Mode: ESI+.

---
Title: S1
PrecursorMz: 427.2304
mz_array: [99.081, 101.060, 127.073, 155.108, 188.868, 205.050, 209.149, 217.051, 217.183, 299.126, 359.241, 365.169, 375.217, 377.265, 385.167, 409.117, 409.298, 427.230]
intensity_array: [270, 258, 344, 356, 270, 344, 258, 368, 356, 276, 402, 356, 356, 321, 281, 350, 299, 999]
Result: Best ion formula, uncertain: C20H36NaO8+. This ion alone may not settle the call. Elutes at 276 s.

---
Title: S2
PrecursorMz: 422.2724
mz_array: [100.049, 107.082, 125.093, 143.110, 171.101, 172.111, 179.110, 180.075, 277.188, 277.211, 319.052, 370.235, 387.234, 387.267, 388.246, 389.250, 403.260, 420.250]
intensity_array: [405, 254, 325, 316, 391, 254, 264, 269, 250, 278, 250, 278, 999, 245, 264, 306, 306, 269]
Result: Mass differences fit H2O + NH3 to 387.234. By mass alone: 100.049 C3H6N3O+. Elutes at 276 s.

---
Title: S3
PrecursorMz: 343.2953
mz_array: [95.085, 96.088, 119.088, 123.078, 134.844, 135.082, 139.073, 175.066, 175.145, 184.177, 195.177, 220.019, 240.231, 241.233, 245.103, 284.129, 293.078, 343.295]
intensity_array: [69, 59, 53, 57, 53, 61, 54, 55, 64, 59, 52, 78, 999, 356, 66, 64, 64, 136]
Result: Best ion formula, uncertain: C19H39N2O3+. Elutes at 284 s.
Fragment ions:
  95.085 = C7H11+
  135.082 = C9H11O+
  175.145 = C8H19N2O2+
  240.231 = C15H30NO+
  343.295 = precursor

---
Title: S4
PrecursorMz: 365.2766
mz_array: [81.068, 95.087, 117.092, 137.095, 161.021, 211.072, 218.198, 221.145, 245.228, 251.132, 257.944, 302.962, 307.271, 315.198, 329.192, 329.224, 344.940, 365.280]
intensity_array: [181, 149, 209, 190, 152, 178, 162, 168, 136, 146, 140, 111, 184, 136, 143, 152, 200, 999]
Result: Tentatively Lauramidopropyl betaine, CCCCCCCCCCCC(=O)NCCC[N+](C)(C)CC(=O)[O-] or a related isomer (C19H38N2O3, [M+Na]+). Elutes at 287 s.

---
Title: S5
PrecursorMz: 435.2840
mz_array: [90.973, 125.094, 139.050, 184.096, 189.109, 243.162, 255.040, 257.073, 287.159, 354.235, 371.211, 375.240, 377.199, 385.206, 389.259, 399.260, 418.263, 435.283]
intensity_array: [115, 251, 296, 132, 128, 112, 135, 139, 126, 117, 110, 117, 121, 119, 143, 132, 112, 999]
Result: Mass differences fit 2 H2O to 399.260. Elutes at 294 s.

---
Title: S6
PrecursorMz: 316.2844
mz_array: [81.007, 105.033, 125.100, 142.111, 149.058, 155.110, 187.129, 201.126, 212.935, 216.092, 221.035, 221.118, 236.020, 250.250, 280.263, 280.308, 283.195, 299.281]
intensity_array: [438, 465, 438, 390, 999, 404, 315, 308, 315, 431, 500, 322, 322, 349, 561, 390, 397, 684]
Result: Ion formula C18H38NO3+; adduct and structure open. Much of the strong signal is not assigned to this ion. Elutes at 297 s.

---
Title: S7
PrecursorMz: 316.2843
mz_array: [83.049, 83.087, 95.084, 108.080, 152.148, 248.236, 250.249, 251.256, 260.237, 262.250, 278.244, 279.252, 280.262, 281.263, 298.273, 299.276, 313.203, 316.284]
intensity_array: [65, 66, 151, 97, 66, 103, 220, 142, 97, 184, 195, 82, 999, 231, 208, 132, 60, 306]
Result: Best ion formula, uncertain: C18H38NO3+. Elutes at 301 s.
Fragment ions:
  83.049 = C5H7O+
  83.087 = C6H11+
  108.080 = C7H10N+
  248.236 = C17H30N+
  280.262 = C18H34NO+
  298.273 = C18H36NO2+
  316.284 = precursor
Candidates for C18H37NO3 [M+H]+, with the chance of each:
  Prosopine, CC(O)CCCCCCCCCCC1CCC(O)C(CO)N1 11%
  something else 89%

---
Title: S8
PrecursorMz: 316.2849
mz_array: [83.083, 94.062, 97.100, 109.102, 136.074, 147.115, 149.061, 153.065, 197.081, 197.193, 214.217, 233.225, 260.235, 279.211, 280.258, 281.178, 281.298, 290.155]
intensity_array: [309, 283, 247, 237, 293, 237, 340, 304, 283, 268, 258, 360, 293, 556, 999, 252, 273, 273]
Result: Best ion formula, uncertain: C18H38NO3+. Much of the strong signal is not assigned to this ion. Elutes at 302 s.

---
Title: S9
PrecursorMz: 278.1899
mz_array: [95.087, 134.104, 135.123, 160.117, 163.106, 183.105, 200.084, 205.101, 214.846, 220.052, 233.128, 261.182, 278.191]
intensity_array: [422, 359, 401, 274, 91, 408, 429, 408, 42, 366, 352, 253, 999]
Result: Best ion formula, uncertain: C20H24N+. This scan alone may not settle the call. Elutes at 303 s.

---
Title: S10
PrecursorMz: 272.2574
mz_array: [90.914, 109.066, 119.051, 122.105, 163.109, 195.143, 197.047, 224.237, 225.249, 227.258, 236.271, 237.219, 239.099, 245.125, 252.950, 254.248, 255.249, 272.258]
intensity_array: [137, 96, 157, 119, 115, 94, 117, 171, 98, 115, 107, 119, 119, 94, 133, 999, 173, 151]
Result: Ion C16H34NO2+, likely [M+H]+ of C16H33NO2; structure open. Elutes at 305 s.

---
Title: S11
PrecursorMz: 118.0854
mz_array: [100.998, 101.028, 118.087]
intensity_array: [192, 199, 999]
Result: Best ion formula, uncertain: C5H12NO2+. This scan alone may not settle the call. Elutes at 310 s.

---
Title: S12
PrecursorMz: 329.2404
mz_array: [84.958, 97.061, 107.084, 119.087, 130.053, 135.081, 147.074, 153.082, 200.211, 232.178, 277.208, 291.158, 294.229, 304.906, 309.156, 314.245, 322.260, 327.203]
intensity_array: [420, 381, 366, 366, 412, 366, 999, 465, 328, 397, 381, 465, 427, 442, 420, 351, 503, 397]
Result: Best ion formula, uncertain: C17H33N2O4+. This scan alone may not settle the call. Much of the strong signal is not assigned to this ion. Elutes at 311 s.

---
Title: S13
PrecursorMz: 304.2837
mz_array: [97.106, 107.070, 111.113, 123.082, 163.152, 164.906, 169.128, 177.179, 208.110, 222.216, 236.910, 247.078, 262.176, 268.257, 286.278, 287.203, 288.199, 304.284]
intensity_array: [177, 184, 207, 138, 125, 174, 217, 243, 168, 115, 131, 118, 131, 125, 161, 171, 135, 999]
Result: Best ion formula, uncertain: C17H38NO3+. This scan alone may not settle the call. Much of the strong signal is not assigned to this ion. Elutes at 312 s.

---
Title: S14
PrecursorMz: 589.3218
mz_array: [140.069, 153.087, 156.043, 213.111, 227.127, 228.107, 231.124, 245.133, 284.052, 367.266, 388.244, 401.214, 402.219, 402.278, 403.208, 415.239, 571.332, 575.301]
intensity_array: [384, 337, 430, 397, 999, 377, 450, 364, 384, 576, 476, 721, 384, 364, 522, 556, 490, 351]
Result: Best ion formula, uncertain: C29H49O12+. This ion alone may not settle the call. Elutes at 314 s.

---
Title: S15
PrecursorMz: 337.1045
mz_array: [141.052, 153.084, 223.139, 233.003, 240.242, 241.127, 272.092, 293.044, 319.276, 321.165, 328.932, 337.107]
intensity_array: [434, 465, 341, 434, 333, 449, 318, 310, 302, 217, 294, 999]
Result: Best ion formula, uncertain: C18H18NaO5+. This ion alone may not settle the call. Much of the strong signal is not assigned to this ion. Elutes at 315 s.

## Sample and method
Sample origin: Homo sapiens
Acquired on: maXis
Run details: clinical group: healthy; material: skin swab, Foot; treatment: personal products resumed; method: C18 positive ESI, maXis Q-TOF; time: week 8.5
Dataset: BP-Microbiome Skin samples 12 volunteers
